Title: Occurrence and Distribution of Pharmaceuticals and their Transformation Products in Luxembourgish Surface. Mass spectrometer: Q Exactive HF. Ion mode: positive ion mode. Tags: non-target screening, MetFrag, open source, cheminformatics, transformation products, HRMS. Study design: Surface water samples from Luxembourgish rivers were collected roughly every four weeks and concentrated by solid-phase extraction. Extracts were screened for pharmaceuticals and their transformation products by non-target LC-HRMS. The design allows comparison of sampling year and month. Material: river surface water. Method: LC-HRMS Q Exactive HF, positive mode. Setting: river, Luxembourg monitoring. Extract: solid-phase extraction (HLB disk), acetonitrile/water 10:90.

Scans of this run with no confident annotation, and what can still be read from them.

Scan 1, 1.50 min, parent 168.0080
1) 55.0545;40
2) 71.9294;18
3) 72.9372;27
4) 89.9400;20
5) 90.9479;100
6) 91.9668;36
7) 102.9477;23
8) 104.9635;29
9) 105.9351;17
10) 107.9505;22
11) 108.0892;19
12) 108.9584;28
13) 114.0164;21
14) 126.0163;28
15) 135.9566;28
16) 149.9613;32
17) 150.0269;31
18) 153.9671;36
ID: Reads as inorganic or metal-containing ion.

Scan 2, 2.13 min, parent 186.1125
1) 58.0654;2 <C3H8N+>
2) 98.0603;1 <C5H8NO+ loss of C4H8O2>
3) 106.0653;14 <C7H8N+ loss of C2H8O3>
4) 107.0732;1
5) 114.0666;2
6) 123.0794;2
7) 126.0552;1 <C6H8NO2+ loss of C3H8O>
8) 126.0914;2 <C7H12NO+ loss of C2H4O2>
9) 127.0325;1
10) 138.1279;2
11) 141.0661;2
12) 144.0661;1 <C6H10NO3+ loss of C3H6>
13) 158.1654;1
14) 168.0771;1
15) 168.1022;22 <C9H14NO2+ loss of H2O>
16) 168.1385;1
17) 172.0087;1
18) 186.1129;100 <precursor>
ID: Ion C9H16NO3+, likely [M+H]+ of C9H15NO3; structure open.
Chance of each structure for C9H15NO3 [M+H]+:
  Ecgonine, CN1C2CCC1C(C(=O)O)C(O)C2: 25%
  CC1(O)CN2CCCC2C1C(=O)O: 5%
  2-(4-hydroxy-1-azabicyclo[3.2.1]octan-4-yl)acetic acid, O=C(O)CC1(O)CCN2CCC1C2: 5%
  not listed: 65%

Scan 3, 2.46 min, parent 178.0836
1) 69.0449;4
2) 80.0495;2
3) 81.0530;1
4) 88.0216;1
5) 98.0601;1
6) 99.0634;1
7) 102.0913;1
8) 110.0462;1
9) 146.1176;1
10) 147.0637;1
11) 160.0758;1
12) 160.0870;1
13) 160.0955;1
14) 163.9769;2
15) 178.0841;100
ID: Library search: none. No confident formula. Low-mass fragments fit 102.0913 C5H12NO+, 98.0601 C5H8NO+, 80.0495 C5H6N+, 69.0449 C3H5N2+.

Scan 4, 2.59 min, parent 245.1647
1) 98.0966;14 <C6H12N+>
2) 110.0602;58 <C6H8NO+>
3) 114.0916;9 <C6H12NO+>
4) 134.0966;43 <C9H12N+>
5) 136.1124;4 <C9H14N+>
6) 143.0858;2
7) 150.1281;5 <C10H16N+ loss of C5H5NO>
8) 157.1015;2
9) 158.1176;3
10) 203.1184;2
11) 245.1651;100 <precursor>
ID: Ion C15H21N2O+, likely [M+H]+ of C15H20N2O; structure open.
Chance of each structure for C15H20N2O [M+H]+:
  Thermopsine, O=c1cccc2n1CC1CC2CN2CCCCC12: 12%
  O=C1C=CN2CC3CC(CN4CCCC=C34)C2C1 (in silico): 5%
  not listed: 83%

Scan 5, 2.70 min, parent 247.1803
1) 98.0966;22 <C6H12N+>
2) 110.0602;3 <C6H8NO+>
3) 112.0759;65 <C6H10NO+>
4) 134.0966;9 <C9H12N+>
5) 148.1122;4 <C10H14N+ loss of C5H9NO>
6) 187.1119;2
7) 247.1808;100 <precursor>
ID: [M+H]+ of C15H22N2O; a weak lead is Multiflorine, O=C1C=CN2CC3CC(CN4CCCCC34)C2C1 or something close to it.
Chance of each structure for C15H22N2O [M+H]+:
  Multiflorine, O=C1C=CN2CC3CC(CN4CCCCC34)C2C1: 50%
  7,13-diazatetracyclo[7.7.1.02,7.013,17]heptadec-14-en-6-one, O=C1CCCC2C3CC=CN4CCCC(CN12)C34: 6%
  7,15-diazatetracyclo[7.7.1.02,7.010,15]heptadec-3-en-6-one, O=C1CC=CC2C3CC(CN12)C1CCCCN1C3 (in silico): 5%
  C=CCCN1CC2CC(C1)C1CC(=O)C=CN1C2: 5%
  not listed: 34%

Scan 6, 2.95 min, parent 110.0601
1) 59.9305;1
2) 60.0854;1
3) 65.0387;1 <C5H5+ loss of CH3NO>
4) 67.0418;1
5) 67.0544;2 <C5H7+ loss of HNCO>
6) 68.0496;1 <C4H6N+ loss of C2H2O>
7) 68.0577;2
8) 81.8675;1
9) 82.0653;5 <C5H8N+ loss of CO>
10) 82.0734;1
11) 83.0270;1
12) 83.0605;1
13) 92.0496;3 <C6H6N+ loss of H2O>
14) 93.0449;1
15) 93.0702;1
16) 95.0732;1
17) 96.0444;1 <C5H6NO+ loss of CH2>
18) 110.0602;100 <precursor>
ID: Ion C6H8NO+, likely [M+H]+ of C6H7NO; structure open.

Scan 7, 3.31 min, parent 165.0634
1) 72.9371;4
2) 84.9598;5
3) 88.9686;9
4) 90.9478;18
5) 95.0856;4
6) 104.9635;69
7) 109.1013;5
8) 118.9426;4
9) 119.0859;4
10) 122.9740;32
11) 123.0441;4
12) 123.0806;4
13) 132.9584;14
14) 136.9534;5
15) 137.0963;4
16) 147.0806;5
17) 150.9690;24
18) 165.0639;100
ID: Composition C6H10N2NaO2+; not identified further. This ion alone may not settle the call.

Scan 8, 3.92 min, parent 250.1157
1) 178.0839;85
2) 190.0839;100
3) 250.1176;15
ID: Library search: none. Formula candidates: C10H17N3NaO3+ (score 0.14, explains 94%).

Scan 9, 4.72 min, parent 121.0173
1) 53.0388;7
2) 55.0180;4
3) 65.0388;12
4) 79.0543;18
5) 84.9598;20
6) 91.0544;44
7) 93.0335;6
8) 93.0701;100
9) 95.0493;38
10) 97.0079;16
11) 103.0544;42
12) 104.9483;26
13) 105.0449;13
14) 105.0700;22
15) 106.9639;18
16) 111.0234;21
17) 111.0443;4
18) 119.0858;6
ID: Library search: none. No confident formula.

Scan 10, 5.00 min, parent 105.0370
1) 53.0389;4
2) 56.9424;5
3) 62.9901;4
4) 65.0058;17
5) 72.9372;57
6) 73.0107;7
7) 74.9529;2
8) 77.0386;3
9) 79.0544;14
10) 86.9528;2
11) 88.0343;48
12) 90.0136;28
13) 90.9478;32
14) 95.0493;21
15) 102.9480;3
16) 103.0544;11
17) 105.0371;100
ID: Tentative composition C4H9OS+. This spectrum alone may not be enough to confirm it.

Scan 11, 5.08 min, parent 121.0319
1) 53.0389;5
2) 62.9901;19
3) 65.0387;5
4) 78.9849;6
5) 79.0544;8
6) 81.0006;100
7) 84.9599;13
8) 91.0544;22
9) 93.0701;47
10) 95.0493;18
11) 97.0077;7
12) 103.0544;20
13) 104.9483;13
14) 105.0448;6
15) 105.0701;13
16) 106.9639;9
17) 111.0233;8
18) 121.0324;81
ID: Tentative composition C4H9O2S+.

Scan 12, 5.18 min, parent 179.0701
1) 93.0702;6 <C7H9+ loss of C3H2O3>
2) 95.0858;3
3) 107.0858;24 <C8H11+ loss of C2O3>
4) 121.0652;4 <C8H9O+ loss of C2H2O2>
5) 121.1014;11
6) 125.0964;3
7) 135.0806;13 <C9H11O+ loss of CO2>
8) 135.1170;7
9) 149.0236;100 <C8H5O3+ loss of C2H6>
10) 153.0914;4
11) 163.0392;48 <C9H7O3+ loss of CH4>
12) 163.0607;6
13) 163.0756;6
14) 163.0871;4
15) 163.1120;10
16) 167.0555;4
ID: Ion C10H11O3+, likely [M+H]+ of C10H10O3; structure open.

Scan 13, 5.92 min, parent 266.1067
1) 58.0654;78 <C3H8N+>
2) 182.0497;7 <C6H8N5S+ loss of C5H8O>
3) 194.0498;37 <C7H8N5S+ loss of C4H8O>
4) 248.0966;5 <C11H14N5S+ loss of H2O>
5) 266.1072;100 <precursor>
ID: Ion C11H16N5OS+, likely [M+H]+ of C11H15N5OS; structure open.
Chance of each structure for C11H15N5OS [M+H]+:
  CSc1nc(NCC=C(C)CO)c2[nH]cnc2n1: 49%
  not listed: 51%

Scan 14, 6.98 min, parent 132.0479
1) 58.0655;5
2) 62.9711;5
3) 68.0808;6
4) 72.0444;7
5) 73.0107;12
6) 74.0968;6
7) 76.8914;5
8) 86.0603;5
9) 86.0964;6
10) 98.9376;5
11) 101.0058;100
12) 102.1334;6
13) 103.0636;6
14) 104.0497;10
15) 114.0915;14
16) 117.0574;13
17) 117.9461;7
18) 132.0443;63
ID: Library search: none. Formula candidates: C5H10NOS+ (score 0.17, explains 39%). Losses from the precursor: CH5N to 101.0058. Low-mass fragments fit 86.0603 C4H8NO+, 72.0444 C3H6NO+, 58.0655 C3H8N+.

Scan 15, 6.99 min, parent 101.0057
1) 55.0545;11
2) 57.9874;11
3) 58.0290;3
4) 59.0494;10
5) 70.0370;3
6) 73.0108;100 <C3H5S+ loss of CO>
7) 83.0492;4
8) 101.0058;45 <precursor>
ID: Tentative composition C4H5OS+.
Chance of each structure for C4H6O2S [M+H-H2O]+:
  3-Methylthioacrylic acid, CSC=CC(=O)O: 11%
  not listed: 89%

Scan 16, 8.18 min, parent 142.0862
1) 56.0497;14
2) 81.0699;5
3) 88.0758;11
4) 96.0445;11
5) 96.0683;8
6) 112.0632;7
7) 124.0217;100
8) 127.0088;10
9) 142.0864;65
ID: Ion C7H12NO2+, likely [M+H]+ of C7H11NO2; structure open.

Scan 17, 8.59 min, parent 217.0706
1) 55.0546;4
2) 83.0492;8 <C5H7O+>
3) 83.0856;6 <C6H11+>
4) 85.0650;6 <C5H9O+>
5) 89.0236;3
6) 89.0600;3
7) 101.0601;5 <C5H9O2+>
8) 111.0442;26 <C6H7O2+>
9) 127.0758;3
10) 129.0547;8 <C6H9O3+ loss of C3H4O3>
11) 141.0184;8 <C6H5O4+ loss of C3H8O2>
12) 155.0705;100 <C8H11O3+ loss of CH2O3>
13) 157.1017;3
14) 173.0811;23 <C8H13O4+ loss of CO2>
15) 181.0498;82 <C9H9O4+ loss of 2 H2O>
16) 199.0605;31 <C9H11O5+ loss of H2O>
17) 199.0974;5
18) 217.0718;10 <precursor>
ID: Tentative composition C9H13O6+. This spectrum alone may not be enough to confirm it.
Chance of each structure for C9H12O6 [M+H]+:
  COC1=CC(=O)OC2C(O)OCC(O)C12: 13%
  not listed: 87%

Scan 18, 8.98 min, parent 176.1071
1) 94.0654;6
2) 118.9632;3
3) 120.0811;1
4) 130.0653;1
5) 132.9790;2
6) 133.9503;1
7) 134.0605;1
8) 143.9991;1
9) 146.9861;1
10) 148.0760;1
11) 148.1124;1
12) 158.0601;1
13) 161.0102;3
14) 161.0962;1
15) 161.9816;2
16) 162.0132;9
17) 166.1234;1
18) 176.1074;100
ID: Composition C11H14NO+; not identified further. This ion alone may not settle the call.

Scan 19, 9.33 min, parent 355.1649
1) 73.0469;14
2) 91.0575;34
3) 160.0760;4
4) 166.0865;67 <C9H12NO2+>
5) 190.0865;100 <C11H12NO2+>
6) 285.0098;27
7) 337.1558;5 <C20H21N2O3+ loss of H2O>
8) 355.1656;49 <precursor>
ID: Ion C20H23N2O4+, likely [M+H]+ of C20H22N2O4; structure open.
Chance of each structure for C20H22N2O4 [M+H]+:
  COc1ccc2c(c1)NC(=O)C21CCN2C(=O)C3=C(C)OCCC3CC21: 12%
  not listed: 88%

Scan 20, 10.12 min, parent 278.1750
1) 58.0654;100 <C3H8N+>
2) 98.0966;20 <C6H12N+>
3) 278.1750;20 <precursor>
ID: Ion C16H24NO3+, likely [M+H]+ of C16H23NO3; structure open.
Chance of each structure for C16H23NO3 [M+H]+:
  CN(C)CC1CCCCC1(O)c1cccc(C(=O)O)c1: 21%
  COc1cccc(C2(O)CC(=O)CCC2CN(C)C)c1: 11%
  not listed: 68%

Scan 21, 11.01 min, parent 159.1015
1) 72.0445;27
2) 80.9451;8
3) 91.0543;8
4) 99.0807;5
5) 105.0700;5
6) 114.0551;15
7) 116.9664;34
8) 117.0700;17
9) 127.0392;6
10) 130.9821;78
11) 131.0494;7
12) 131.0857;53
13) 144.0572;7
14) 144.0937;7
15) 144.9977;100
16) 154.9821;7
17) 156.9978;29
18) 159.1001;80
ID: Tentative composition C8H15O3+. This ion alone may not settle the call.

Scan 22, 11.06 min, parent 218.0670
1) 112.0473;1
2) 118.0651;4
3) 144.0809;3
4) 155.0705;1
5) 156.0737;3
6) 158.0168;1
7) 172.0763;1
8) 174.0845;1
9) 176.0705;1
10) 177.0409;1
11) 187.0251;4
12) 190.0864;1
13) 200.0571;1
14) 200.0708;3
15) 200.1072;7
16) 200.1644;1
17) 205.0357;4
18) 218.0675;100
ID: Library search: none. No confident formula. Losses from the precursor: H2O to 200.0571, CH5N to 187.0251. Low-mass fragments fit 155.0705 C8H11O3+, 144.0809 C10H10N+.

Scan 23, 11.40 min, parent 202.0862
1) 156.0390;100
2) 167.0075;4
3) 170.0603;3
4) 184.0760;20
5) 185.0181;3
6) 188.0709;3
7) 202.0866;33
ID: Composition C12H12NO2+; not identified further. A better scan would help confirm this. Much of the strong signal is not assigned to this ion.

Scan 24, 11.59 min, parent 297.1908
1) 59.0495;10 <C3H7O+>
2) 69.0701;4
3) 81.0336;5 <C5H5O+>
4) 87.0443;7 <C4H7O2+>
5) 89.0599;100 <C4H9O2+>
6) 103.0755;5 <C5H11O2+>
7) 112.0758;4
8) 133.0861;31 <C6H13O3+>
9) 155.0819;6
10) 163.0872;11
11) 175.0868;29
12) 253.1553;5
13) 279.1036;4
14) 279.1199;4
15) 279.1349;10
16) 283.0302;4
ID: [M+H]+ of C13H28O7; best candidate, uncertain: hexaethylene glycol monomethyl ether, COCCOCCOCCOCCOCCOCCO. Class: Organooxygen compounds. A better scan would help confirm this.
Chance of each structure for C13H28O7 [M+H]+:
  hexaethylene glycol monomethyl ether, COCCOCCOCCOCCOCCOCCO: 64%
  not listed: 36%

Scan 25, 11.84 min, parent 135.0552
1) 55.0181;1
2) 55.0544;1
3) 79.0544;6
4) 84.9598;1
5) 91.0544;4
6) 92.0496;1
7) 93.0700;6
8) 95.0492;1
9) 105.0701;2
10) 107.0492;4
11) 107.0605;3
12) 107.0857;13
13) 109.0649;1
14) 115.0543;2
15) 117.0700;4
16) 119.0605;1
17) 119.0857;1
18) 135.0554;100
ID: Ion C7H7N2O+, likely [M+H]+ of C7H6N2O; structure open.
